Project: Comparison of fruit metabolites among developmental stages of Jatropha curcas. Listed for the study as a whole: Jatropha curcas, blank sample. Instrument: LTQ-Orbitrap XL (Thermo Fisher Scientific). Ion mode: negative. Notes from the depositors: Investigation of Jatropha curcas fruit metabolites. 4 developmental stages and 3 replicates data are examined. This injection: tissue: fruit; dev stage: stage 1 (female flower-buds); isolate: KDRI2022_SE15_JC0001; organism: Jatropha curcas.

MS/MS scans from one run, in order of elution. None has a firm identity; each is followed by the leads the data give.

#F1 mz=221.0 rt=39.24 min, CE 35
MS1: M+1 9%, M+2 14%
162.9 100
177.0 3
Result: Tentatively 2,4-Dichlorophenoxyacetic acid, O=C(O)COc1ccc(Cl)cc1Cl (C8H6Cl2O3, [M-H]-). What was isolated is the M+2 isotope of that ion.

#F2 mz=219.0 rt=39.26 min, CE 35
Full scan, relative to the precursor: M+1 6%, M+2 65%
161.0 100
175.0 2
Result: Ion formula C8H5Cl2O3-; adduct and structure open. This scan alone may not settle the call.

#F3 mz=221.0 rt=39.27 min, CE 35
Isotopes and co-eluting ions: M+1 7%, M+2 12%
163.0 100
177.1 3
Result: Ion formula C8H5Cl2O3-; adduct and structure open. What was isolated is the M+2 isotope of that ion.

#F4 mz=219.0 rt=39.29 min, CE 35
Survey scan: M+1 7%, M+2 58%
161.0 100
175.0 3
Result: Tentatively 2,4-Dichlorophenoxyacetic acid, O=C(O)COc1ccc(Cl)cc1Cl (C8H6Cl2O3, [M-H]-).

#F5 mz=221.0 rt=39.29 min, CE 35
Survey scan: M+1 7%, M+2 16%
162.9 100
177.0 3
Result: Ion formula C8H5Cl2O3-; adduct and structure open. What was isolated is the M+2 isotope of that ion.

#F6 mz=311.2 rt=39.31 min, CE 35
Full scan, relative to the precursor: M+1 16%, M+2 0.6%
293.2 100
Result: Tentative composition C18H31O4-. This scan alone may not settle the call.

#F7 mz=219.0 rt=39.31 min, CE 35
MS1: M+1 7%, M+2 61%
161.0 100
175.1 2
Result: Tentatively 2,4-Dichlorophenoxyacetic acid, O=C(O)COc1ccc(Cl)cc1Cl or a related isomer (C8H6Cl2O3, [M-H]-). Class: Benzene and substituted derivatives.
Structure candidates for C8H6Cl2O3 [M-H]-, most likely first: 2,4-Dichlorophenoxyacetic acid, O=C(O)COc1ccc(Cl)cc1Cl, p=0.33 | 3,4-dichlorophenoxyacetic acid, O=C(O)COc1ccc(Cl)c(Cl)c1, p=0.04 | not listed, p=0.63

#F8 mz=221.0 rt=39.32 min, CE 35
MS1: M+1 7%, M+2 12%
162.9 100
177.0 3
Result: Ion formula C8H5Cl2O3-; adduct and structure open. What was isolated is the M+2 isotope of that ion.

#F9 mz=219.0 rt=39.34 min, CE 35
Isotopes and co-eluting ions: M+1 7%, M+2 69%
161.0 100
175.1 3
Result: Tentative composition C8H5Cl2O3-. This scan alone may not settle the call.

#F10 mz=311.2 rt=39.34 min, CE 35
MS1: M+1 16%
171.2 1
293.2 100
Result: Tentative composition C18H31O4-. This scan alone may not settle the call.

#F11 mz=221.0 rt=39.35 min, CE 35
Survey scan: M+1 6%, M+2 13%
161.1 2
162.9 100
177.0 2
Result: Tentatively 2,4-Dichlorophenoxyacetic acid, O=C(O)COc1ccc(Cl)cc1Cl (C8H6Cl2O3, [M-H]-). Class: Benzene and substituted derivatives. What was isolated is the M+2 isotope of that ion.

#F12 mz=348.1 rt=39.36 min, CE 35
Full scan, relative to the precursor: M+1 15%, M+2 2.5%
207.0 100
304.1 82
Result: Tentatively Ampicillin, CC1(C)SC2C(NC(=O)C(N)c3ccccc3)C(=O)N2C1C(=O)O or a related isomer (C16H19N3O4S, [M-H]-). This scan alone may not settle the call.
Structure candidates for C16H19N3O4S [M-H]-, most likely first: Ampicillin, CC1(C)SC2C(NC(=O)C(N)c3ccccc3)C(=O)N2C1C(=O)O, p=0.56 | CC1(C)SC2CN(NC(=O)Cc3ccccc3)C(=O)N2C1C(=O)O, p=0.06 | Penicillin T, CC1(C)SC2C(NC(=O)Cc3ccc(N)cc3)C(=O)N2C1C(=O)O, p=0.06 | cephradine, CC1=C(C(=O)O)N2C(=O)C(NC(=O)C(N)C3=CCC=CC3)C2SC1, p=0.04 | not listed, p=0.28

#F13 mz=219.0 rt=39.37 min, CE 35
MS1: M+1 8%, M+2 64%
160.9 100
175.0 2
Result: Ion formula C8H5Cl2O3-; adduct and structure open. This scan alone may not settle the call.

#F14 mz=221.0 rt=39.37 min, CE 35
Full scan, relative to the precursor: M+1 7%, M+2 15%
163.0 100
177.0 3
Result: Tentatively 2,4-Dichlorophenoxyacetic acid, O=C(O)COc1ccc(Cl)cc1Cl (C8H6Cl2O3, [M-H]-). What was isolated is the M+2 isotope of that ion.

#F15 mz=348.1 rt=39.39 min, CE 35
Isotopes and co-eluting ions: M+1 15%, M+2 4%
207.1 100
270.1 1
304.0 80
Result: Tentatively Ampicillin, CC1(C)SC2C(NC(=O)C(N)c3ccccc3)C(=O)N2C1C(=O)O or a related isomer (C16H19N3O4S, [M-H]-). This scan alone may not settle the call.
Structure candidates for C16H19N3O4S [M-H]-, most likely first: Ampicillin, CC1(C)SC2C(NC(=O)C(N)c3ccccc3)C(=O)N2C1C(=O)O, p=0.56 | CC1(C)SC2CN(NC(=O)Cc3ccccc3)C(=O)N2C1C(=O)O, p=0.06 | Penicillin T, CC1(C)SC2C(NC(=O)Cc3ccc(N)cc3)C(=O)N2C1C(=O)O, p=0.06 | cephradine, CC1=C(C(=O)O)N2C(=O)C(NC(=O)C(N)C3=CCC=CC3)C2SC1, p=0.04 | not listed, p=0.28
